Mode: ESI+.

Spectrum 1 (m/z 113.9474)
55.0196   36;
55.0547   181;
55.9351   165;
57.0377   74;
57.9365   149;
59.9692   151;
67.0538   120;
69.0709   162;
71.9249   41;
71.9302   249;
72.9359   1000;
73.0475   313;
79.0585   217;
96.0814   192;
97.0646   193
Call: No confident formula. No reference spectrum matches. Retention 1870 s.

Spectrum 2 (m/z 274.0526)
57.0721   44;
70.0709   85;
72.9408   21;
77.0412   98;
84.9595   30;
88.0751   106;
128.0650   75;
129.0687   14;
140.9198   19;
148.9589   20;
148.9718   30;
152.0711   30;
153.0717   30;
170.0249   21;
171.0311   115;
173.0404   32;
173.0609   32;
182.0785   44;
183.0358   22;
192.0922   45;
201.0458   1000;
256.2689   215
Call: Fragments with one fitting formula: 88.0751 C4H10NO+. Formula candidates: C14H12NO3S+, score 0.56. If right, neutral C14H11NO3S, [M+H]+. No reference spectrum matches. Retention 1858 s.

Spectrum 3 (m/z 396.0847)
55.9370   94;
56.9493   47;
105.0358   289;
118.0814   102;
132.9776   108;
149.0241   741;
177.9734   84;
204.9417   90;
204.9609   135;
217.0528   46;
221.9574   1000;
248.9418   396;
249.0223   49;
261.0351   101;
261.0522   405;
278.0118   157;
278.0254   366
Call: Reads as inorganic or metal-containing ion. A better scan would help confirm this. Retention 1864 s.

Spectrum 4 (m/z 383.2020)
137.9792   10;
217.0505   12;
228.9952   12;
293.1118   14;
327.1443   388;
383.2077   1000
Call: Ion formula probably C18H32NaO7+. Another ion of the same compound would help confirm this. Retention 1861 s.
Peak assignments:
m/z 327.1443 C14H24NaO7+ (loss of C4H8)
m/z 383.2077 C18H32NaO7+ precursor

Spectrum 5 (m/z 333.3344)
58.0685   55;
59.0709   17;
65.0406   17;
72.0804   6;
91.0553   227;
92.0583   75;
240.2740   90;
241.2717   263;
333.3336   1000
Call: Ion formula C23H42N+; adduct and structure open. What was isolated is the M+1 isotope of that ion. Retention 1867 s.

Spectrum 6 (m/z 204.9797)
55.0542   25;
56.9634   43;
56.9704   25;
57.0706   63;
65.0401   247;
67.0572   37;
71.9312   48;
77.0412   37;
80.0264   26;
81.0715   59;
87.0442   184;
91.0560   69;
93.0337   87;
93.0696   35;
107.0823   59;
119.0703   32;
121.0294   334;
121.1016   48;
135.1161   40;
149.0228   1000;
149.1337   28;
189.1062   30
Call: No confident formula. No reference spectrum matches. Retention 1857 s.

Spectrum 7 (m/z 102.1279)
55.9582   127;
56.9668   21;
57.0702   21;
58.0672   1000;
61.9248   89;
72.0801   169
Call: Likely formula C6H15N ([M+H]+, ion C6H16N+). Much of the strong signal is not assigned to this ion. Retention 1873 s.

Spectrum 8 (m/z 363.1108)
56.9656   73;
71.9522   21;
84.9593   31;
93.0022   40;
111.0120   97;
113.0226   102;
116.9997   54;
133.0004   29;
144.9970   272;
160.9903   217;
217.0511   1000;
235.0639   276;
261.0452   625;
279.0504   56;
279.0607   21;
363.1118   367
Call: Reads as metal adduct ion. Retention 1863 s.

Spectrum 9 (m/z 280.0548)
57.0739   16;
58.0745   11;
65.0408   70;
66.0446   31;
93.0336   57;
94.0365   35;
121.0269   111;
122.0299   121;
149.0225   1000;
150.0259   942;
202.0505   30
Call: Formula candidates: C12H11FN3O2S+, score 0.38. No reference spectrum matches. Retention 1861 s.

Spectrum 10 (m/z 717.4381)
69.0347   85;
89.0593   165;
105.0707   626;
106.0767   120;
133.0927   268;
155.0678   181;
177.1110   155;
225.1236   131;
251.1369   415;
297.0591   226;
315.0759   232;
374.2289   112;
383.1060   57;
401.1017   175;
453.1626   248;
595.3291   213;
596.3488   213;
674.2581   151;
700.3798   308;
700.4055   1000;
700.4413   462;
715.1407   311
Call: Fragments with one fitting formula: 105.0707 C8H9+, 89.0593 C4H9O2+, 69.0347 C4H5O+. Possible markers: 89.0593 (polyethylene glycol unit). No confident formula. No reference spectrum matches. Retention 1859 s.

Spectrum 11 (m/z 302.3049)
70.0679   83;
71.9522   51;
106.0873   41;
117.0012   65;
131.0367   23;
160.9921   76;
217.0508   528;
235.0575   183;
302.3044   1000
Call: Ion formula probably C18H40NO2+. Retention 1871 s.

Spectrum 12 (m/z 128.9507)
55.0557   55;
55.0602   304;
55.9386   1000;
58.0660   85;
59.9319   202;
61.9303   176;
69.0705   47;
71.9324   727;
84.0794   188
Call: Reads as inorganic or metal-containing ion. Retention 1874 s.

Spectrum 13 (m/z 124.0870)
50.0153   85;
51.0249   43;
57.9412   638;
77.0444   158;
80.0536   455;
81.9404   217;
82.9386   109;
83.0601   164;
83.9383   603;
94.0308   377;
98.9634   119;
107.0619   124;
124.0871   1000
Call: Ion formula probably C6H10N3+. The call may need more than this one scan. Much of the strong signal is not assigned to this ion. Retention 1871 s.

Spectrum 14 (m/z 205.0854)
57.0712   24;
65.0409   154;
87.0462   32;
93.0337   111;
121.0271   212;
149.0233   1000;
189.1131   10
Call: Likely Monobutyl phthalate, CCCCOC(=O)c1ccccc1C(=O)O (C12H14O4, [M+H-H2O]+). Class: Benzene and substituted derivatives. Retention 1863 s.
Chance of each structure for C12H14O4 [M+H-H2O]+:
Monobutyl phthalate, CCCCOC(=O)c1ccccc1C(=O)O (0.81)
none of these (0.19)
Peak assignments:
m/z 93.0337 C6H5O+ (loss of C6H8O2)
m/z 149.0233 C8H5O3+ (*C(=O)c1ccccc1C(=O)O)

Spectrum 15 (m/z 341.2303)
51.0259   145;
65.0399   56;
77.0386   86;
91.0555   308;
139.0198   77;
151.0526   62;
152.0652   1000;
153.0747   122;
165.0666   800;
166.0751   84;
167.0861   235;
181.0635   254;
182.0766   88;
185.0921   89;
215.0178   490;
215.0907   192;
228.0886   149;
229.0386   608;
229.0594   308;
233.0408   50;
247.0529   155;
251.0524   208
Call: Fragments with one fitting formula: 91.0555 C7H7+, 77.0386 C6H5+, 65.0399 C5H5+. Possible markers: 91.0555 (benzyl or tropylium). No confident formula. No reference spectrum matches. Retention 1867 s.

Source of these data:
Source given for the study: vinegar
Instrument: Agilent 5977B,  TripleTOF5600
Sample: material: commercial vinegar
Project: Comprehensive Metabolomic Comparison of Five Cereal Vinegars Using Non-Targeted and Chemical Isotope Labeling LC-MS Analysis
